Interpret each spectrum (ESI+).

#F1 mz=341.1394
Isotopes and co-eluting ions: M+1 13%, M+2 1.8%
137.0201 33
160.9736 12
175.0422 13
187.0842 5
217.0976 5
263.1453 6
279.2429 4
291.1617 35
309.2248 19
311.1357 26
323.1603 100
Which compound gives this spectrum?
Ion formula probably C20H21O5+. This scan alone may not settle the call. Some main peaks are unassigned, so the spectrum may be mixed. tR 39.6 min. Collision energy 35.

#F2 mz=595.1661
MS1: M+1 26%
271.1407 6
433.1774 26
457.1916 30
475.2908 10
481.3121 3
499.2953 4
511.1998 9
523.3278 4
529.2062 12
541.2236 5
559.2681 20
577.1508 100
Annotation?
Ion formula probably C27H31O15+. This scan alone may not settle the call. tR 36.9 min. Collision energy 35.

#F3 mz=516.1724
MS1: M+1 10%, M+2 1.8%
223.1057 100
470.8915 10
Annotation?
Candidate ion formulas, none certain: C22H30NO13+, score 0.17. tR 40.8 min. Collision energy 35.

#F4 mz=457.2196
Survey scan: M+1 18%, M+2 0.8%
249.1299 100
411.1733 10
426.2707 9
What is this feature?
No annotation. tR 39.7 min. Collision energy 35.

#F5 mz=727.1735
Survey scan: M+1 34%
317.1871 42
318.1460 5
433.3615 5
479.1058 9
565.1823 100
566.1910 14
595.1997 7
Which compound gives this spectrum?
Candidate ion formulas, none certain: C41H31N2O9S+, score 0.13. tR 39.0 min. Collision energy 35.

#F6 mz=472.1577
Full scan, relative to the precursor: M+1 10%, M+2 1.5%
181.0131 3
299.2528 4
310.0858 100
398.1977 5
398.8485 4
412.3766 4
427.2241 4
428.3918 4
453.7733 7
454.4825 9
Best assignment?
Not annotated. tR 39.2 min. Collision energy 35.

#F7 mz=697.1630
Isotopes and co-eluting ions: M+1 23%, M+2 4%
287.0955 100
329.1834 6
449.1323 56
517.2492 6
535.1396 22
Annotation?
Candidate ion formulas, none certain: C34H30N2NaO13+, score 0.23. tR 37.4 min. Collision energy 35.

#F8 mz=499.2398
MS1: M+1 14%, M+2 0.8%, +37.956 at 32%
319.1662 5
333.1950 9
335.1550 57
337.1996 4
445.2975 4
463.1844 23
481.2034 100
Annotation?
Candidate ion formulas, none certain: C22H35N4O9+, score 0.09. tR 38.8 min. Collision energy 35.

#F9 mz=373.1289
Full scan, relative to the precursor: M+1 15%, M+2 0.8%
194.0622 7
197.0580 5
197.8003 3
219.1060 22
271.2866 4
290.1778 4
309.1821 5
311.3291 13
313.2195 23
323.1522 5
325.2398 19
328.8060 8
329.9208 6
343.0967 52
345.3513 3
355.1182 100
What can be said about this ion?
Mass differences fit H2O to 355.1182. Candidate ion formulas, none certain: C21H17N4O3+, score 0.13. tR 37.9 min. Collision energy 35.

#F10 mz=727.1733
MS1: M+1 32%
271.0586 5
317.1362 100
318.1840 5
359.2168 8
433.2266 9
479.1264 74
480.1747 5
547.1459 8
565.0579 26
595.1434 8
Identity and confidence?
Candidate ion formulas, none certain: C41H31N2O9S+, score 0.10. tR 37.8 min. Collision energy 35.

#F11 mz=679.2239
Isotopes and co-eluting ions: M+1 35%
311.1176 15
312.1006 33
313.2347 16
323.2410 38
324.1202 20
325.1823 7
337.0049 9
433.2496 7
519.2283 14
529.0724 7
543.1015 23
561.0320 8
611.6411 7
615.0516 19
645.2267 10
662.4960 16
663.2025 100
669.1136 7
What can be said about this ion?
Ion formula probably C30H40NaO16+. This scan alone may not settle the call. Some main peaks are unassigned, so the spectrum may be mixed. tR 39.1 min. Collision energy 35.

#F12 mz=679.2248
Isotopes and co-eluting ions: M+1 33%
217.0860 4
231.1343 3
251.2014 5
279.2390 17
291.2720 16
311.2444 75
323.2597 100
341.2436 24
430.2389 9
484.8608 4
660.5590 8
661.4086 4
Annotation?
Candidate ion formulas, none certain: C33H35N4O12+, score 0.10. tR 38.9 min. Collision energy 35.

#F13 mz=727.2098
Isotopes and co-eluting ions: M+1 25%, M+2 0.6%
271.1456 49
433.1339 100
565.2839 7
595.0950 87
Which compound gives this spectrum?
Candidate ion formulas, none certain: C24H45N2O19P2+, score 0.15; C29H45O17P2+, score 0.13. tR 37.4 min. Collision energy 35.

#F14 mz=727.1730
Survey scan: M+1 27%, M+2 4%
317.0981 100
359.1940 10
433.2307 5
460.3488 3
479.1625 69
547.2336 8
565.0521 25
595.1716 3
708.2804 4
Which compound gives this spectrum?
Candidate ion formulas, none certain: C23H41N2O20P2+, score 0.14. tR 38.2 min. Collision energy 35.

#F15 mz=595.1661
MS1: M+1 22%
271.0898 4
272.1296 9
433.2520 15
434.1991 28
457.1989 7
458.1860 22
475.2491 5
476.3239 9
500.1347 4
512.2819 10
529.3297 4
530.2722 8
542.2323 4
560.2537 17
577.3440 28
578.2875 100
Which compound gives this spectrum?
Ion formula probably C27H31O15+. This scan alone may not settle the call. Some main peaks are unassigned, so the spectrum may be mixed. tR 37.0 min. Collision energy 35.

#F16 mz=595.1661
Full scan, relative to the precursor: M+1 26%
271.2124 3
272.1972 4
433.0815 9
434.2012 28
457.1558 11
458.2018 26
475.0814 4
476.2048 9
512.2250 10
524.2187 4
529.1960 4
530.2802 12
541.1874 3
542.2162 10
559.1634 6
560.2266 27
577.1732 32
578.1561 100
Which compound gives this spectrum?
Ion formula probably C27H31O15+. Some main peaks are unassigned, so the spectrum may be mixed. tR 37.0 min. Collision energy 35.

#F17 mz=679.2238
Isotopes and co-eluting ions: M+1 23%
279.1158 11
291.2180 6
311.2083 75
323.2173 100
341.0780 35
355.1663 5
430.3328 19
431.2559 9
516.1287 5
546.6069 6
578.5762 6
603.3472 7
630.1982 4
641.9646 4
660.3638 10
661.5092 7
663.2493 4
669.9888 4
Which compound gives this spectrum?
Ion formula probably C30H40NaO16+. This scan alone may not settle the call. tR 38.9 min. Collision energy 35.

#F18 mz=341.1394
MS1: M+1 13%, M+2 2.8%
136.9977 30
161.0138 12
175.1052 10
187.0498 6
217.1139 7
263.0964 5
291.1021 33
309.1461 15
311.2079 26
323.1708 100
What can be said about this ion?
Ion formula probably C20H21O5+. This scan alone may not settle the call. Some main peaks are unassigned, so the spectrum may be mixed. tR 39.6 min. Collision energy 35.

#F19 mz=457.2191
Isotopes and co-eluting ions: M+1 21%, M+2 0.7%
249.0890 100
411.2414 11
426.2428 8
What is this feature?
Unassigned. tR 39.7 min. Collision energy 35.

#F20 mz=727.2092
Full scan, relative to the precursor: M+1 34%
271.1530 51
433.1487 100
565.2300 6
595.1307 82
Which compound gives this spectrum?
Candidate ion formulas, none certain: C32H39O19+, score 0.70. Top candidate: [M+H]+ of C32H38O19. If C32H39O19+: assigned ions: 595.1307 C26H27O16+, 565.2300 C28H37O12+, 433.1487 C22H25O9+, 271.1530 C14H23O5+. tR 37.4 min. Collision energy 35.

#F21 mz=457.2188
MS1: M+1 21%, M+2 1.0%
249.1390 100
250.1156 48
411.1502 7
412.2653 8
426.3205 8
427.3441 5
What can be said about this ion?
No annotation. tR 39.8 min. Collision energy 35.

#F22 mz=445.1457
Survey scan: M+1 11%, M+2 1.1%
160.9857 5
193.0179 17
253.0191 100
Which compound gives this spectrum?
Candidate ion formulas, none certain: C22H26ClN4O2S+, score 0.33. tR 40.4 min. Collision energy 35.

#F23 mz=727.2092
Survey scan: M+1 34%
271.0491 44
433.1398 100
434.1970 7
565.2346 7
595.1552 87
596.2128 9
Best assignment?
Candidate ion formulas, none certain: C36H36N2NaO13+, score 0.08. tR 37.4 min. Collision energy 35.

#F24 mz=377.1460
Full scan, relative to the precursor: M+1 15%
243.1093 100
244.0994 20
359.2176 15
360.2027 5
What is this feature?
Candidate ion formulas, none certain: C20H20F3N2O2+, score 0.14. tR 37.9 min. Collision energy 35.

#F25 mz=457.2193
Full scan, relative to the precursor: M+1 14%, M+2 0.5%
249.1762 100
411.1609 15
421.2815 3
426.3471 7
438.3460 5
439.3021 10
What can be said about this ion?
Candidate ion formulas, none certain: C19H38O10P+, score 0.36. tR 40.2 min. Collision energy 35.

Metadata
Listed for the study as a whole: Petroselinum crispum, blank sample
Mass spectrometer: LTQ-FT (Thermo Fisher Scientific)
This injection: cultivar: Paramount; treatment: cultivation shelf grown, 34S labeled; tissue: root; organism: Petroselinum crispum
Dataset: LC-MS analysis of parsley
